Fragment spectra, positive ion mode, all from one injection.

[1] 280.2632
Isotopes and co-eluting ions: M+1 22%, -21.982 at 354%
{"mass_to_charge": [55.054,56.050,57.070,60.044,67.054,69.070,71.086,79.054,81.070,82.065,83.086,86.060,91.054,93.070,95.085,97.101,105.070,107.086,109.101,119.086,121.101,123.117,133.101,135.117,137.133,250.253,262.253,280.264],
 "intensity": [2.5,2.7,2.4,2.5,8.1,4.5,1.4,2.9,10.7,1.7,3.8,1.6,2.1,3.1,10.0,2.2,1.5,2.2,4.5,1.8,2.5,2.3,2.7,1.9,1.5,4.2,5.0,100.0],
 "assignment": ["C4H7+","C3H6N+","C4H9+","C2H6NO+","C5H7+","C5H9+","C5H11+","C6H7+","C6H9+","C5H8N+","C6H11+","C4H8NO+","C7H7+","C7H9+","C7H11+","C7H13+","C8H9+","C8H11+","C8H13+","C9H11+","C9H13+","C9H15+","C10H13+","C10H15+","C10H17+","C17H32N+ loss of CH2O","C18H32N+ loss of H2O","C18H34NO+ precursor"]}
Result: A weak lead: SPB 18:2;O2, C18H35NO2, [M+H-H2O]+. (p = 0.67). Retention time: 238 s. Energy setting: 30.

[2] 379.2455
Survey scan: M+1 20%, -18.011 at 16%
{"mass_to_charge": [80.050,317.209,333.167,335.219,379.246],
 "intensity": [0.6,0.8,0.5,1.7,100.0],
 "assignment": ["","C18H30NaO3+ loss of C2H6O2","","C18H32NaO4+ loss of C2H4O","C20H36NaO5+ precursor"]}
Result: C20H36NaO5+; most likely C20H36O5 as [M+Na]+. No structure assigned. Another ion of the same compound would help confirm this. (p = 0.86). Retention time: 241 s. Energy setting: 30.

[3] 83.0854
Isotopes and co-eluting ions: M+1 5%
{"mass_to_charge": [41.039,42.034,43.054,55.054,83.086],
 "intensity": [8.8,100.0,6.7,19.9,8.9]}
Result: The ion is C6H11+. Much of the strong signal is not assigned to this ion. Retention time: 243 s. Energy setting: 30.

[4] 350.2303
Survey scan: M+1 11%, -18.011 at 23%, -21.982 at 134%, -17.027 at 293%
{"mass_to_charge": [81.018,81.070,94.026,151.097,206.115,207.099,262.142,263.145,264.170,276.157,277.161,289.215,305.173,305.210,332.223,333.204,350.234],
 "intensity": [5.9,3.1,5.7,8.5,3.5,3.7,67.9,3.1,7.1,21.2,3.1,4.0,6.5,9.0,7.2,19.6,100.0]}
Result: Precursor loses NH3 to 333.204. Tentative formulas, best first: C18H33NNaO4+ 0.47. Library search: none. Retention time: 242 s. Energy setting: 30.

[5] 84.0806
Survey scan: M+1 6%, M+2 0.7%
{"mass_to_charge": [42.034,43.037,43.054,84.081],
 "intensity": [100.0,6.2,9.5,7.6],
 "assignment": ["C2H4N+ loss of C3H6","","C3H7+ loss of C2H3N","C5H10N+ precursor"]}
Result: C5H10N+; most likely C5H9N as [M+H]+. No structure assigned. Likely class: Organonitrogen compounds. (p = 0.88). Retention time: 234 s. Energy setting: 30.
Possible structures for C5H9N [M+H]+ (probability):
  Isovaleronitrile, CC(C)CC#N, p=0.32
  other, p=0.68

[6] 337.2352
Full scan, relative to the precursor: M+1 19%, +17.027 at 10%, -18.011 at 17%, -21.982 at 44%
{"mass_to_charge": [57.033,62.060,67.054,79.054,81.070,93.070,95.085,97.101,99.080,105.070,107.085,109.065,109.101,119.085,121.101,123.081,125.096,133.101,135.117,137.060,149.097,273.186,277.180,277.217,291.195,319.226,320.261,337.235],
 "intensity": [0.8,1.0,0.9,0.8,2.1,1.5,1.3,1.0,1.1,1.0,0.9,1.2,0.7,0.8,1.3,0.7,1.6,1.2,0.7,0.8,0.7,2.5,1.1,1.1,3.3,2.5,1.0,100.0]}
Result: By mass alone: 137.060 C8H9O2+, 135.117 C10H15+, 133.101 C10H13+, 125.096 C8H13O+, 123.081 C8H11O+, 121.101 C9H13+, 119.085 C9H11+, 109.101 C8H13+, 109.065 C7H9O+, 107.085 C8H11+, 105.070 C8H9+, 99.080 C6H11O+, 97.101 C7H13+, 95.085 C7H11+, 93.070 C7H9+, 81.070 C6H9+, 79.054 C6H7+, 67.054 C5H7+, 62.060 C2H8NO+, 57.033 C3H5O+. No confident formula. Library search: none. Retention time: 243 s. Energy setting: 30.

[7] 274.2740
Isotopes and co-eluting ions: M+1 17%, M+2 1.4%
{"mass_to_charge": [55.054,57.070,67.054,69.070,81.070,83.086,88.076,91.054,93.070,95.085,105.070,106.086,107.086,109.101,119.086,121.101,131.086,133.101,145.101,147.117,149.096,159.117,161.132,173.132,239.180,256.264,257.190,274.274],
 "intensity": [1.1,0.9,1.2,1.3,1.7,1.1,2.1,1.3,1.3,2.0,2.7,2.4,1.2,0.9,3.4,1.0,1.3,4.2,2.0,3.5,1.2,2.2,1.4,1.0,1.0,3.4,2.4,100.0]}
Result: The ion is C16H36NO2+. Retention time: 233 s. Energy setting: 30.

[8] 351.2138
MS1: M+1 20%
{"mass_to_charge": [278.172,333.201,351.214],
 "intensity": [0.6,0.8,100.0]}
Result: The ion is C18H32NaO5+. A better scan would help confirm this. Retention time: 234 s. Energy setting: 30.

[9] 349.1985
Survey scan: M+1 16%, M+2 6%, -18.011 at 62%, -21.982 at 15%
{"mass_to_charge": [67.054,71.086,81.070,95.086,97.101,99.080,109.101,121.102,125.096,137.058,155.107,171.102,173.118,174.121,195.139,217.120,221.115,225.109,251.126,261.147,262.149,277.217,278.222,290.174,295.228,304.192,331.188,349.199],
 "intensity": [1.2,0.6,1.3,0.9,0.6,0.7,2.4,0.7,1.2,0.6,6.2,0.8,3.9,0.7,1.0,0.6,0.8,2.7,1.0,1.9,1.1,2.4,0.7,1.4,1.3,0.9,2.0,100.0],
 "assignment": ["C5H7+","C5H11+","C6H9+","C7H11+","C7H13+","C6H11O+","C8H13+","C9H13+","C8H13O+","C6H10NaO2+","C9H15O2+","C9H15O3+","C9H17O3+","","C12H19O2+","C12H18NaO2+","C11H18NaO3+","C10H18NaO4+","C12H20NaO4+ loss of C6H10O","","","","","","","","C18H28NaO4+ loss of H2O","C18H30NaO5+ precursor"]}
Result: C18H30NaO5+; most likely C18H30O5 as [M+Na]+. No structure assigned. A better scan would help confirm this. (p = 0.89). Retention time: 232 s. Energy setting: 30.

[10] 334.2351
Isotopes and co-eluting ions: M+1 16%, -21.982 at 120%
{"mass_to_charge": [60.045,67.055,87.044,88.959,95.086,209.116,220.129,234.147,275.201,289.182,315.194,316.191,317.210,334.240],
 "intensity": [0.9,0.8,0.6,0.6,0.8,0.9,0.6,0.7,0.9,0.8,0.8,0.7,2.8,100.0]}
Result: Precursor loses NH3 to 317.210. By mass alone: 95.086 C7H11+, 87.044 C4H7O2+, 67.055 C5H7+, 60.045 C2H6NO+. Tentative formulas, best first: C18H33NNaO3+ 0.39. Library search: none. Retention time: 242 s. Energy setting: 30.

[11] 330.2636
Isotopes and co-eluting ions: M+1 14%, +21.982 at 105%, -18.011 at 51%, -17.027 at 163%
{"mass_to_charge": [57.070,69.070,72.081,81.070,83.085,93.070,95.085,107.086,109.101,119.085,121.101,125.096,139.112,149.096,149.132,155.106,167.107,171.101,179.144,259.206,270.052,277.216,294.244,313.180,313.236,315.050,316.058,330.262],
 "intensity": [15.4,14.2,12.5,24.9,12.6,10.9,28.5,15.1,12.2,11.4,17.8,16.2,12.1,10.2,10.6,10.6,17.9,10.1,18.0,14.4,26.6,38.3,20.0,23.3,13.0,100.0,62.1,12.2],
 "assignment": ["C4H9+","C5H9+","","C6H9+","C6H11+","C7H9+","C7H11+","C8H11+","C8H13+","C9H11+","C9H13+","C8H13O+","C9H15O+","C10H13O+","C11H17+","C9H15O2+","C10H15O2+","C9H15O3+","C12H19O+","C18H27O+ loss of H9NO3","","C18H29O2+ loss of 2 H2O + NH3","C18H32NO2+ loss of 2 H2O","","","","","C18H36NO4+ precursor"]}
Result: Tentative composition C18H36NO4+. (p = 0.84). Retention time: 238 s. Energy setting: 30.

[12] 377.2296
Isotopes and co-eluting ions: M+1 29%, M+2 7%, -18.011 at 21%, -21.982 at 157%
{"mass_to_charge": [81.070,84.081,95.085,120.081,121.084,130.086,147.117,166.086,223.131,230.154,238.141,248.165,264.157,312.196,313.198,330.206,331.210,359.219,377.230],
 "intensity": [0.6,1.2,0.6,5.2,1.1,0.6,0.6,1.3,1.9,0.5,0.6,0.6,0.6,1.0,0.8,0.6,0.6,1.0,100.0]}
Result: Precursor loses H2O to 359.219. By mass alone: 166.086 C9H12NO2+, 147.117 C11H15+, 130.086 C6H12NO2+, 120.081 C8H10N+, 95.085 C7H11+, 84.081 C5H10N+, 81.070 C6H9+. Commonly read as 120.081 (phenylalanine immonium), 84.081 (lysine or pipecolate immonium), though other structures fit. No confident formula. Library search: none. Retention time: 243 s. Energy setting: 30.

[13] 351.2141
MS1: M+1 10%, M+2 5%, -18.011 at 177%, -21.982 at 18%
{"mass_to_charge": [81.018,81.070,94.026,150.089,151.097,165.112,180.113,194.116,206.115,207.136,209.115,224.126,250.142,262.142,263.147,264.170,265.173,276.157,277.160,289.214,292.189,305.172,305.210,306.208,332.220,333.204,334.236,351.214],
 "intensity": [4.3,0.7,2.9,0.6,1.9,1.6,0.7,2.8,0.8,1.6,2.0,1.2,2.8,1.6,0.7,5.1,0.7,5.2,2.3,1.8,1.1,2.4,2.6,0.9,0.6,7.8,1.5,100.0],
 "assignment": ["CH5O4+","C6H9+","","","C6H15O4+","C7H17O4+","","","","C11H20NaO2+","C10H18NaO3+","","","","","","","","","C17H30NaO2+ loss of CH2O3","","C16H26NaO4+ loss of C2H6O","C17H30NaO3+ loss of CH2O2","","","C18H30NaO4+ loss of H2O","","C18H32NaO5+ precursor"]}
Result: C18H32NaO5+; most likely C18H32O5 as [M+Na]+. No structure assigned. A better scan would help confirm this. (p = 0.88). Retention time: 240 s. Energy setting: 30.

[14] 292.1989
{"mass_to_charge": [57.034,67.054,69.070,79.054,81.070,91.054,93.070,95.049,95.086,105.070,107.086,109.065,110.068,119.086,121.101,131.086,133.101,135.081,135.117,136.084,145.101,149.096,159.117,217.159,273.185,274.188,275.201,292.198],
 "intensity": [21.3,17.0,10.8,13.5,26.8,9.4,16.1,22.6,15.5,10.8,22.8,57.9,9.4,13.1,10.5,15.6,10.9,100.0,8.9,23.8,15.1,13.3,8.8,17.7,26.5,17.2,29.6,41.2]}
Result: The ion is C18H27O3+. The selected precursor is its M+1 isotope peak. (p = 0.95). Retention time: 241 s. Energy setting: 30.

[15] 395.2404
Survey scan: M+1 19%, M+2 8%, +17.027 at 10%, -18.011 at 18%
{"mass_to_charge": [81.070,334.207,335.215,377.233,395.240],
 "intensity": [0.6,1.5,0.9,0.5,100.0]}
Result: Tentative composition C20H36NaO6+. A better scan would help confirm this. Retention time: 234 s. Energy setting: 30.

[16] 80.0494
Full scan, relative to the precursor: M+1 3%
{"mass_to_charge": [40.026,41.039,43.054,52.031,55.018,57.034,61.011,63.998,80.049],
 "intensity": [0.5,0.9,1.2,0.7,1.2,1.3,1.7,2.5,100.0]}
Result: Tentative composition C5H6N+. Retention time: 240 s. Energy setting: 30.

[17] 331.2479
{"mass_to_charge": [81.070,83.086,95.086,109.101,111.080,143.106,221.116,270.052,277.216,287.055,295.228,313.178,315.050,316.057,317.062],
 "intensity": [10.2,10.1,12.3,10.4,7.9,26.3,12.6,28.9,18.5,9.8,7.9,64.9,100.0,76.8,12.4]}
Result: The ion is C18H35O5+. Another ion of the same compound would help confirm this. The spectrum may be mixed. Retention time: 237 s. Energy setting: 30.

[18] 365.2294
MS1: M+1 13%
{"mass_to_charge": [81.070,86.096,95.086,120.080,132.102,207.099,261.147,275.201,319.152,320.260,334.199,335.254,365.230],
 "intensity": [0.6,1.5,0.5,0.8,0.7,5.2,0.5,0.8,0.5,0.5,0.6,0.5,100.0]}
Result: By mass alone: 132.102 C6H14NO2+, 120.080 C8H10N+, 95.086 C7H11+, 86.096 C5H12N+, 81.070 C6H9+. Commonly read as 86.096 (leucine or isoleucine immonium), though other structures fit. No confident formula. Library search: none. Retention time: 237 s. Energy setting: 30.

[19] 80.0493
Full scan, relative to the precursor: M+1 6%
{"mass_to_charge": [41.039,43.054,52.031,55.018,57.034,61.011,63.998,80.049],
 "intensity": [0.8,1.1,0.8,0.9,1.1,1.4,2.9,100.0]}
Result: Tentative composition C5H6N+. Retention time: 234 s. Energy setting: 30.

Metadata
Organism or sample type: Medicago sativa (alfalfa silage)
Acquired on: Thermo Orbitrap Exploris 120
This injection: method: positive mode; material: alfalfa silage; treatment: no inoculation (water spray control); factor: No inoculation; sample source: CK Silage; chromatography: Reversed phase; Phenomenex Kinetex HILIC (50 x 2.1 mm, 2.6 μm)
Project: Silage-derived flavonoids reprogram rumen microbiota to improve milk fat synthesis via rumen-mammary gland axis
